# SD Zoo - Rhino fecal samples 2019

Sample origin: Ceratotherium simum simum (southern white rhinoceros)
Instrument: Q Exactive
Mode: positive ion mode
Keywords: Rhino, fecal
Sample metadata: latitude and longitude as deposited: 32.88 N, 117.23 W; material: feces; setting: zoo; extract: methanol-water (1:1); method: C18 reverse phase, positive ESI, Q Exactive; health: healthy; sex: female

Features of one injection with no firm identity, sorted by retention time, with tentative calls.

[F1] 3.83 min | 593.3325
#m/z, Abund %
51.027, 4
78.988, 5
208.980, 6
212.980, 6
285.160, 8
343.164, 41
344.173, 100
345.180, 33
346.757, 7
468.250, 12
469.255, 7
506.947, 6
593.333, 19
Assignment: Ion C33H45N4O6+, likely [M+H]+ of C33H44N4O6; structure open. Likely class: Tetrapyrroles and derivatives. Estimated probability 0.72.
Assigned peaks: 593.333 precursor; 345.180 C19H25N2O4+; 344.173 C19H24N2O4+•; 343.164 C19H23N2O4+; 285.160 C17H21N2O2+
Candidates for C33H44N4O6 [M+H]+, with the chance of each: CCC1=C(C)C(Cc2[nH]c(C=C3N=C(CC4NC(=O)C(C)C4CC)C(C)=C3CCC(=O)O)c(CCC(=O)O)c2C)NC1=O (in silico) 0.16; other 0.84

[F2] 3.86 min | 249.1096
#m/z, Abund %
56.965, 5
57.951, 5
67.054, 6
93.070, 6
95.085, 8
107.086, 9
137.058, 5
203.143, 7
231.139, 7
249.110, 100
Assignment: Tentative composition C12H18NaO4+. A better scan would help confirm this. Estimated probability 0.85.
Assigned peaks: 249.110 precursor; 137.058 C6H10NaO2+; 107.086 C8H11+; 95.085 C7H11+; 93.070 C7H9+; 67.054 C5H7+
Candidates for C12H18O4 [M+Na]+, with the chance of each: CC(=O)OC1CCC2C(OC(C)=O)CCC12 0.22; (6-acetyloxy-2-bicyclo[2.2.1]heptanyl)methyl acetate, CC(=O)OCC1CC2CC(OC(C)=O)C1C2 0.10; dimethyl bicyclo[2.2.2]octane-1,4-dicarboxylate, COC(=O)C12CCC(C(=O)OC)(CC1)CC2 0.03; other 0.65

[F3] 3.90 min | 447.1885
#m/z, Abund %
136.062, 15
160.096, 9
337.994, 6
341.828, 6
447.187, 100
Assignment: Tentative composition C24H28N2NaO5+. A better scan would help confirm this. Estimated probability 0.81.
Assigned peaks: 447.187 precursor; 160.096 C7H14NO3+

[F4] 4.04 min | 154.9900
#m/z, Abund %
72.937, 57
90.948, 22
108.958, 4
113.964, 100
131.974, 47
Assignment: Reads as inorganic or metal-containing ion. Estimated probability 0.80.

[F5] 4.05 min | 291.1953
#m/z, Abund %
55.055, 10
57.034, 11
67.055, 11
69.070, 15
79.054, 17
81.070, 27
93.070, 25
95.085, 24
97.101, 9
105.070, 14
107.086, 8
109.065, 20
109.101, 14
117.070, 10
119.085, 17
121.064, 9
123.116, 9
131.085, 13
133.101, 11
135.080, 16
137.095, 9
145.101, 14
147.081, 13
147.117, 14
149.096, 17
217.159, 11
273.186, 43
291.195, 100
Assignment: The ion is C18H27O3+. Estimated probability 1.00.
Assigned peaks: 291.195 precursor; 217.159 C15H21O+; 149.096 C10H13O+; 147.117 C11H15+; 147.081 C10H11O+; 145.101 C11H13+; 137.095 C9H13O+; 135.080 C9H11O+; 133.101 C10H13+; 131.085 C10H11+; 123.116 C9H15+; 121.064 C8H9O+; 119.085 C9H11+; 117.070 C9H9+; 109.101 C8H13+; 109.065 C7H9O+; 107.086 C8H11+; 105.070 C8H9+; 97.101 C7H13+; 95.085 C7H11+; 93.070 C7H9+; 81.070 C6H9+; 79.054 C6H7+; 69.070 C5H9+; 67.055 C5H7+; 57.034 C3H5O+; 55.055 C4H7+

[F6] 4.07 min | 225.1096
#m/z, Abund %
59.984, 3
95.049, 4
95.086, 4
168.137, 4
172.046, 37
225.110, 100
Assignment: Tentative composition C10H18NaO4+. Another ion of the same compound would help confirm this.

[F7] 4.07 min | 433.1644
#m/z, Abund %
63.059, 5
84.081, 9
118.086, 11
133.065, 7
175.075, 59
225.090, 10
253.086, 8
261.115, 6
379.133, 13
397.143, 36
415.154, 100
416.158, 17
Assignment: Mass differences fit H2O to 415.154, 2 H2O to 397.143, 3 H2O to 379.133. Small ions: 118.086 C5H12NO2+, 84.081 C5H10N+. No confident formula. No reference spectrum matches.

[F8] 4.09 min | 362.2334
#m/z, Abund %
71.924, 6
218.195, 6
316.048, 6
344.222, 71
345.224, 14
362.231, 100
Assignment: The ion is C21H32NO4+. A better scan would help confirm this. Estimated probability 0.95.
Assigned peaks: 362.231 precursor; 344.222 C21H30NO3+
Candidates for C21H31NO4 [M+H]+, with the chance of each: CC(=NO)C1CCC2C3=CC(=O)C4CC(O)C(O)CC4(C)C3CCC21C 0.11; CC(=O)C1CCC2C3=CC(=NO)C4CC(O)C(O)CC4(C)C3CCC12C 0.03; CN1C(=O)C=CC2(C)C3CCC4(C)C(O)C(CC(=O)O)CC4C3CCC12 0.03; CJ-17, CC1CCC2C(C=CC(C)C2(C)C(O)=C2C(=O)C(C(C)O)N(C)C2=O)C1 0.03; other 0.80
